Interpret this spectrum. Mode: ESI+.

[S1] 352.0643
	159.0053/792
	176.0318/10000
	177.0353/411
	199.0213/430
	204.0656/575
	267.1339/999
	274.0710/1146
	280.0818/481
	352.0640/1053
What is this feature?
Ion formula probably C13H15NNaO9+. (p = 0.51). It comes off at 0.6 min.
Annotated peaks: m/z 159.0053 C7H4NaO3+ loss of C6H11NO6; m/z 176.0318 C7H7NNaO3+ loss of C6H8O6; m/z 199.0213 C6H8NaO6+ loss of C7H7NO3; m/z 204.0656 C11H10NO3+ loss of C2H5NaO6; m/z 352.0640 precursor

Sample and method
Sample origin: Streptomyces sp.
Instrument: Q Exactive
Preparation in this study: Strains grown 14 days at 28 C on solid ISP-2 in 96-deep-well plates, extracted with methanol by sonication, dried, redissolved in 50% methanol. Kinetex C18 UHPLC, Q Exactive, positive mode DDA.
Run details: extract: methanol; method: C18 reversed phase, positive mode DDA, Q Exactive; time: 14 days; medium: ISP-2 agar; material: culture extract
Title: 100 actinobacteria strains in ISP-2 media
